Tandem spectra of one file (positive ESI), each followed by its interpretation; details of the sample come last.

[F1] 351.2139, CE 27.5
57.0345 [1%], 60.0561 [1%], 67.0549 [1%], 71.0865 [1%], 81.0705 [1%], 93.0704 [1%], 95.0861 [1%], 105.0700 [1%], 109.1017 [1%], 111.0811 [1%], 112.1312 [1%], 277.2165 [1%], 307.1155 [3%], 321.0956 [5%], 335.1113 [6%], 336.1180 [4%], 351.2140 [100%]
Tentative composition C18H32NaO5+. This spectrum alone may not be enough to confirm it.

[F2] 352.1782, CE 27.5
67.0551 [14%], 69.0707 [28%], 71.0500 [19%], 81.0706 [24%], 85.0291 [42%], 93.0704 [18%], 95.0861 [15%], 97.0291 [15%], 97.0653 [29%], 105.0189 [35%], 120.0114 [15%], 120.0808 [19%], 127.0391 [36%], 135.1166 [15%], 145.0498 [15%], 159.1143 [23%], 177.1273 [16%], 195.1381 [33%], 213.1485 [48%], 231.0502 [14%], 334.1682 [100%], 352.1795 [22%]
Precursor loses H2O to 334.1682. Tentative formulas, best first: C15H30NO6S+ (score 0.87, explains 82%). Top candidate: [M+H]+ of C15H29NO6S. Under C15H30NO6S+: peaks explained: 334.1682 C15H28NO5S+, 213.1485 C12H21O3+, 195.1381 C12H19O2+, 177.1273 C12H17O+, 145.0498 C6H9O4+, 135.1166 C10H15+, 127.0391 C6H7O3+, 120.0808 C8H10N+, 120.0114 C3H6NO2S+, 105.0189 C3H5O4+, 97.0653 C6H9O+, 97.0291 C5H5O2+, 95.0861 C7H11+, 93.0704 C7H9+, 85.0291 C4H5O2+, 81.0706 C6H9+, 71.0500 C4H7O+, 69.0707 C5H9+, 67.0551 C5H7+.

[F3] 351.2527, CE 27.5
67.0550 [17%] [C5H7+], 79.0551 [23%] [C6H7+], 81.0706 [27%] [C6H9+], 91.0548 [21%] [C7H7+], 93.0705 [39%] [C7H9+], 95.0862 [14%] [C7H11+], 105.0703 [30%] [C8H9+], 107.0860 [25%] [C8H11+], 119.0858 [31%] [C9H11+], 121.1015 [21%] [C9H13+], 131.0857 [12%] [C10H11+], 133.1012 [35%] [C10H13+], 135.1172 [20%] [C10H15+], 145.1013 [12%] [C11H13+], 147.1169 [31%] [C11H15+], 149.1327 [15%] [C11H17+], 159.1171 [12%] [C12H15+], 161.1324 [20%] [C12H17+], 175.1482 [9%] [C13H19+], 241.1949 [17%] [C18H25+], 259.2058 [50%] [C18H27O+ (C3H8O3 lost)], 351.2531 [100%] [C21H35O4+ (precursor)]
Likely formula C21H34O4 ([M+H]+, ion C21H35O4+).

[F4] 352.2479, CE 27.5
62.0610 [57%] [C2H8NO+], 67.0552 [6%] [C5H7+], 69.0707 [10%] [C5H9+], 79.0549 [7%] [C6H7+], 81.0705 [8%] [C6H9+], 93.0703 [7%] [C7H9+], 95.0860 [5%] [C7H11+], 97.0290 [2%], 97.1017 [4%] [C7H13+], 105.0702 [5%] [C8H9+], 107.0859 [5%] [C8H11+], 119.0859 [5%] [C9H11+], 121.1016 [4%] [C9H13+], 124.1122 [5%] [C8H14N+], 196.1334 [15%] [C11H18NO2+], 214.1438 [8%] [C11H20NO3+], 260.2080 [2%], 273.1851 [4%] [C18H25O2+ (C2H9NO2 lost)], 291.1957 [15%] [C18H27O3+ (C2H7NO lost)], 316.2262 [7%], 334.2375 [100%] [C20H32NO3+ (H2O lost)], 352.2516 [34%] [C20H34NO4+ (precursor)]
Tentatively the lipid NAE 18:4;O2 (C20H33NO4, [M+H]+).

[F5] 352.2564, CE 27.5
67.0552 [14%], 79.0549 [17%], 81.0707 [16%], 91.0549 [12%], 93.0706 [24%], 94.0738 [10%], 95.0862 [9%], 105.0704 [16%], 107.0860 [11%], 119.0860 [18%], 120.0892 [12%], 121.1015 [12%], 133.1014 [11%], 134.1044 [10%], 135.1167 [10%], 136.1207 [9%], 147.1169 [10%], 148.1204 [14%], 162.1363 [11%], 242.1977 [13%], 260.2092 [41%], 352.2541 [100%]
By mass alone: 147.1169 C11H15+, 135.1167 C10H15+, 133.1014 C10H13+, 121.1015 C9H13+, 119.0860 C9H11+, 107.0860 C8H11+, 105.0704 C8H9+, 95.0862 C7H11+, 93.0706 C7H9+, 91.0549 C7H7+, 79.0549 C6H7+.

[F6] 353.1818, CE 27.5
86.0609 [7%] [C4H8NO+], 87.0447 [10%] [C4H7O2+], 104.0710 [4%], 121.0843 [4%], 128.0820 [5%] [C5H10N3O+], 136.0757 [4%] [C8H10NO+], 146.0925 [100%] [C5H12N3O2+], 162.0915 [9%] [C10H12NO+], 180.1020 [22%] [C10H14NO2+], 196.1083 [20%] [C9H14N3O2+], 208.0968 [64%] [C11H14NO3+], 215.1176 [4%] [C13H15N2O+], 229.0980 [5%] [C13H13N2O2+], 243.1125 [12%] [C14H15N2O2+], 244.0968 [4%], 257.0913 [6%], 271.1075 [30%] [C15H15N2O3+ (CH10N2O2 lost)], 299.1018 [5%], 317.1126 [10%], 335.1246 [24%], 336.1063 [9%], 353.1817 [87%] [C16H25N4O5+ (precursor)]
Tentative composition C16H25N4O5+.

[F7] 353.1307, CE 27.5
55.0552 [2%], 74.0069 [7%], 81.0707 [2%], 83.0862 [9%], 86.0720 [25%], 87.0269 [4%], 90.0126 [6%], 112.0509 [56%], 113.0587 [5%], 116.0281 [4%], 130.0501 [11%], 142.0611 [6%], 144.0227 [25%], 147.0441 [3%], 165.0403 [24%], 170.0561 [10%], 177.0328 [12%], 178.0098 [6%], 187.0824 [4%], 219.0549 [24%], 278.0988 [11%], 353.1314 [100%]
Precursor loses C2H5NO2 to 278.0988. By mass alone: 170.0561 C6H8N3O3+, 142.0611 C5H8N3O2+, 130.0501 C5H8NO3+, 112.0509 C4H6N3O+, 83.0862 C6H11+. Tentative formulas, best first: C12H25N4O4S2+ (score 0.11, explains 90%).

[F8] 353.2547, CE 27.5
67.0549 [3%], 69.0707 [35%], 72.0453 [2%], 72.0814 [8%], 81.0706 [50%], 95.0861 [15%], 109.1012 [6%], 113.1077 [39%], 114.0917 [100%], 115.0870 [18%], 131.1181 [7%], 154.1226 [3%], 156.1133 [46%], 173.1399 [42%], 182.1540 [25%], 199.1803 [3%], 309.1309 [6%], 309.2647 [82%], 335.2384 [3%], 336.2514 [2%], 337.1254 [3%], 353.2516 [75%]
Precursor loses CO2 to 309.2647. By mass alone: 173.1399 C7H17N4O+, 156.1133 C7H14N3O+, 131.1181 C6H15N2O+, 115.0870 C5H11N2O+, 114.0917 C6H12NO+, 113.1077 C6H13N2+, 109.1012 C8H13+, 95.0861 C7H11+, 72.0814 C4H10N+.

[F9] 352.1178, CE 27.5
81.0707 [1%], 91.0546 [1%], 99.0808 [1%], 111.0807 [1%], 139.0870 [1%], 278.2187 [1%], 294.1132 [1%], 304.0953 [5%], 307.0852 [1%], 308.0913 [33%] [C18H14NO4+ (C2H4O lost)], 308.1277 [13%] [C19H18NO3+ (CO2 lost)], 318.1119 [9%], 319.1201 [18%], 320.0921 [5%] [C19H14NO4+ (CH4O lost)], 320.1280 [5%], 322.0707 [9%] [C18H12NO5+ (C2H6 lost)], 322.1072 [31%] [C19H16NO4+ (CH2O lost)], 336.0862 [36%] [C19H14NO5+ (CH4 lost)], 336.1233 [12%], 337.0938 [34%], 337.1309 [21%], 352.1169 [100%] [C20H18NO5+ (precursor)]
Likely formula C20H17NO5 ([M+H]+, ion C20H18NO5+).

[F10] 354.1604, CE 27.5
308.1275 [2%], 309.1302 [5%], 310.1341 [25%] [C21H16N3+ (C2H4O lost)], 322.1333 [7%] [C22H16N3+ (CH4O lost)], 323.1099 [3%], 324.1132 [13%] [C21H14N3O+ (C2H6 lost)], 337.1265 [3%], 338.1292 [48%] [C22H16N3O+ (CH4 lost)], 339.1367 [32%] [C22H17N3O+•], 354.1603 [100%] [C23H20N3O+ (precursor)]
Likely formula C23H19N3O ([M+H]+, ion C23H20N3O+).

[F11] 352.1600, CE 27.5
60.0453 [15%] [C2H6NO+], 69.0344 [11%] [C4H5O+], 69.0708 [8%] [C5H9+], 72.0816 [42%] [C4H10N+], 85.0291 [44%] [C4H5O2+], 87.0083 [15%] [C3H3O3+], 87.0558 [14%], 97.0290 [17%] [C5H5O2+], 105.0187 [28%] [C3H5O4+], 109.0287 [13%] [C6H5O2+], 111.0809 [8%] [C7H11O+], 114.0917 [15%] [C6H12NO+], 120.0810 [20%] [C8H10N+], 127.0392 [31%] [C6H7O3+], 145.0495 [12%] [C6H9O4+], 159.0290 [8%] [C6H7O5+], 159.1129 [100%], 166.0865 [15%] [C9H12NO2+], 187.1077 [41%], 195.1020 [15%] [C11H15O3+], 231.0499 [12%], 249.0612 [9%] [C9H13O8+]
Tentative composition C14H26NO9+.
Ranked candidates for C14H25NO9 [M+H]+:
  16% COC1OC(COC(=O)CNC(=O)OC(C)(C)C)C(O)C(O)C1O
  84% not listed

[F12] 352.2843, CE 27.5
58.0295 [5%] [C2H4NO+], 67.0551 [14%] [C5H7+], 69.0707 [8%] [C5H9+], 70.0659 [20%] [C4H8N+], 79.0548 [6%] [C6H7+], 81.0705 [14%] [C6H9+], 82.0658 [6%] [C5H8N+], 93.0704 [8%] [C7H9+], 94.0658 [5%] [C6H8N+], 95.0860 [10%] [C7H11+], 96.0811 [6%] [C6H10N+], 107.0858 [7%] [C8H11+], 109.1013 [9%] [C8H13+], 126.1278 [20%] [C8H16N+], 154.1228 [6%] [C9H16NO+], 166.1588 [14%] [C11H20N+], 180.1380 [5%] [C11H18NO+], 212.1640 [13%] [C12H22NO2+], 220.1694 [6%] [C14H22NO+], 240.1593 [5%] [C13H22NO3+], 252.1949 [21%], 352.2843 [100%] [C21H38NO3+ (precursor)]
The ion is C21H38NO3+.

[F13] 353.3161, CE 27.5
67.0551 [54%] [C5H7+], 69.0707 [16%] [C5H9+], 79.0549 [28%] [C6H7+], 81.0706 [69%] [C6H9+], 83.0862 [23%] [C6H11+], 91.0547 [12%] [C7H7+], 93.0705 [47%] [C7H9+], 95.0861 [60%] [C7H11+], 97.1018 [14%] [C7H13+], 105.0705 [11%] [C8H9+], 107.0860 [39%] [C8H11+], 109.1017 [32%] [C8H13+], 119.0857 [14%] [C9H11+], 121.1015 [65%] [C9H13+], 133.1016 [14%] [C10H13+], 135.1171 [48%] [C10H15+], 147.1171 [12%] [C11H15+], 149.1326 [21%] [C11H17+], 261.2210 [12%] [C18H29O+ (C3H12N2O lost)], 319.2634 [37%], 336.2896 [100%] [C21H38NO2+ (NH3 lost)], 353.3160 [69%] [C21H41N2O2+ (precursor)]
Tentative composition C21H41N2O2+.

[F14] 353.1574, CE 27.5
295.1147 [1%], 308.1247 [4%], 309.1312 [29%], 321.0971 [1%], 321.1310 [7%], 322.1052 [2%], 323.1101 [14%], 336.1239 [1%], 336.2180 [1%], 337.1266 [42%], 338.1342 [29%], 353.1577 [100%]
Precursor loses CH4O to 321.1310. Tentative formulas, best first: C16H26NaO7+ (score 0.27, explains 80%).

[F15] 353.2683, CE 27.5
67.0552 [85%] [C5H7+], 79.0550 [43%] [C6H7+], 81.0706 [100%] [C6H9+], 83.0863 [13%] [C6H11+], 93.0705 [63%] [C7H9+], 95.0861 [87%] [C7H11+], 105.0704 [17%] [C8H9+], 107.0859 [48%] [C8H11+], 109.1015 [39%] [C8H13+], 121.1015 [42%] [C9H13+], 131.0857 [25%] [C10H11+], 133.1012 [18%] [C10H13+], 135.1171 [38%] [C10H15+], 145.1012 [18%] [C11H13+], 147.1171 [15%] [C11H15+], 149.1331 [26%] [C11H17+], 163.1479 [21%] [C12H19+], 173.1325 [16%] [C13H17+], 243.2112 [36%] [C18H27+], 261.2212 [83%] [C18H29O+ (C3H8O3 lost)], 335.2587 [25%] [C21H35O3+ (H2O lost)], 353.2692 [37%] [C21H37O4+ (precursor)]
Tentatively the lipid MG 18:3 (C21H36O4, [M+H]+).

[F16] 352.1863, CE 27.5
70.0659 [4%] [C4H8N+], 72.0816 [9%] [C4H10N+], 84.0814 [4%] [C5H10N+], 86.0970 [16%] [C5H12N+], 119.0493 [3%], 120.0808 [5%] [C8H10N+], 132.1020 [5%] [C6H14NO2+], 136.0758 [100%] [C8H10NO+], 166.0864 [5%] [C9H12NO2+], 187.1075 [4%], 193.0972 [39%] [C10H13N2O2+], 221.0922 [18%] [C11H13N2O3+], 352.1854 [4%] [C17H26N3O5+ (precursor)]
Tentatively Tyr-Gly-Leu, CC(C)CC(NC(=O)CNC(=O)C(N)Cc1ccc(O)cc1)C(=O)O or a related isomer (C17H25N3O5, [M+H]+).
Ranked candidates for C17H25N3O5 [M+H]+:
  24% Tyr-Gly-Leu, CC(C)CC(NC(=O)CNC(=O)C(N)Cc1ccc(O)cc1)C(=O)O
  7% Tyr-Gly-Ile, CCC(C)C(NC(=O)CNC(=O)C(N)Cc1ccc(O)cc1)C(=O)O
  69% not listed

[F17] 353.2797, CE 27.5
67.0551 [17%] [C5H7+], 69.0707 [18%] [C5H9+], 79.0548 [11%] [C6H7+], 81.0707 [19%] [C6H9+], 91.0548 [9%] [C7H7+], 93.0704 [29%] [C7H9+], 95.0861 [26%] [C7H11+], 97.0652 [10%] [C6H9O+], 107.0860 [21%] [C8H11+], 119.0858 [14%] [C9H11+], 121.1014 [16%] [C9H13+], 123.0808 [21%] [C8H11O+], 135.1170 [38%] [C10H15+], 137.0962 [10%] [C9H13O+], 152.1436 [15%] [C10H18N+], 153.1273 [13%] [C10H17O+], 198.1490 [21%] [C11H20NO2+], 301.2151 [19%], 318.2426 [38%] [C20H32NO2+ (H2O + NH3 lost)], 319.2265 [56%], 336.2527 [54%] [C20H34NO3+ (NH3 lost)], 353.2801 [100%] [C20H37N2O3+ (precursor)]
Tentative composition C20H37N2O3+.

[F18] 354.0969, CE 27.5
62.0609 [2%], 65.0394 [3%] [C5H5+], 93.0340 [3%] [C6H5O+], 110.0367 [8%] [C6H6O2+•], 111.0444 [4%] [C6H7O2+], 125.0598 [29%] [C7H9O2+], 153.0546 [30%] [C8H9O3+], 174.0550 [9%] [C10H8NO2+], 190.0495 [4%] [C10H8NO3+], 265.0736 [2%], 292.0606 [3%] [C17H10NO4+ (C2H6O2 lost)], 293.0679 [1%], 294.0762 [1%], 294.2433 [2%], 295.0482 [1%], 296.0559 [2%] [C16H10NO5+ (C3H6O lost)], 308.0562 [1%], 310.0707 [45%] [C17H12NO5+ (C2H4O lost)], 324.0508 [2%] [C17H10NO6+ (C2H6 lost)], 326.1016 [1%], 336.2536 [4%], 354.0970 [100%] [C19H16NO6+ (precursor)]
Tentative composition C19H16NO6+.

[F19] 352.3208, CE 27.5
55.0187 [11%] [C3H3O+], 55.0552 [17%] [C4H7+], 57.0707 [12%] [C4H9+], 67.0551 [47%] [C5H7+], 69.0707 [34%] [C5H9+], 71.0862 [7%] [C5H11+], 79.0549 [11%] [C6H7+], 81.0706 [67%] [C6H9+], 83.0863 [48%] [C6H11+], 93.0704 [24%] [C7H9+], 95.0861 [66%] [C7H11+], 97.0651 [8%] [C6H9O+], 97.1016 [21%] [C7H13+], 107.0858 [18%] [C8H11+], 109.1015 [33%] [C8H13+], 121.1012 [21%] [C9H13+], 123.1171 [14%] [C9H15+], 135.1170 [15%] [C10H15+], 149.1325 [11%] [C11H17+], 167.1431 [13%] [C11H19O+], 335.2944 [99%] [C22H39O2+ (NH3 lost)], 352.3209 [100%] [C22H42NO2+ (precursor)]
Tentatively the lipid FA 22:3 (C22H38O2, [M+NH4]+).

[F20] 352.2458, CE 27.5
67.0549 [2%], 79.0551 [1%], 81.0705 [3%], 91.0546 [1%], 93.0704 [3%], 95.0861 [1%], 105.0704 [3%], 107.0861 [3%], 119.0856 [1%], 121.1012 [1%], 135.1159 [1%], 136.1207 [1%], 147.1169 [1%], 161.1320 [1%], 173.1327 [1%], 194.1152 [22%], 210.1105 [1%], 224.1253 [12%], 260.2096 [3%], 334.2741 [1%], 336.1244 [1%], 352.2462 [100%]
By mass alone: 147.1169 C11H15+, 121.1012 C9H13+, 119.0856 C9H11+, 107.0861 C8H11+, 105.0704 C8H9+, 95.0861 C7H11+, 93.0704 C7H9+, 91.0546 C7H7+, 81.0705 C6H9+, 67.0549 C5H7+. Tentative formulas, best first: C18H35NNaO4+ (score 0.10, explains 75%).

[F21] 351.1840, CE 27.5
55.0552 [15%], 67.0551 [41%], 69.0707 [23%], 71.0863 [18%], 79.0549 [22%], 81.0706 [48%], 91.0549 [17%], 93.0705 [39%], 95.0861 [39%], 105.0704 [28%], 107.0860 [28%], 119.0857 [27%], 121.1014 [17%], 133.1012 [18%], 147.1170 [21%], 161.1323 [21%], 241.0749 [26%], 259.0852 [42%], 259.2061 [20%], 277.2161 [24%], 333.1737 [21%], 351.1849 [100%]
Precursor loses H2O to 333.1737. By mass alone: 161.1323 C12H17+, 147.1170 C11H15+, 133.1012 C10H13+, 121.1014 C9H13+, 119.0857 C9H11+, 107.0860 C8H11+, 105.0704 C8H9+, 95.0861 C7H11+, 93.0705 C7H9+, 91.0549 C7H7+, 79.0549 C6H7+.

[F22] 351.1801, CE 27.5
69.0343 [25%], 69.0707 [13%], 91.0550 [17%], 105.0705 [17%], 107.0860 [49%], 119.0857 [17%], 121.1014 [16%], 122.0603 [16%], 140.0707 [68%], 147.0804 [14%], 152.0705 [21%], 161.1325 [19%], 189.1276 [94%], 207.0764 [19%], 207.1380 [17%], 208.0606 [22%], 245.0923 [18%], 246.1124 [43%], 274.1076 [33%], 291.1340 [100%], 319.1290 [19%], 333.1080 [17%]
Tentative composition C19H27O6+.

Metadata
Species named by the depositors: Astragalus membranaceus
Instrument: Q Exactive
Project: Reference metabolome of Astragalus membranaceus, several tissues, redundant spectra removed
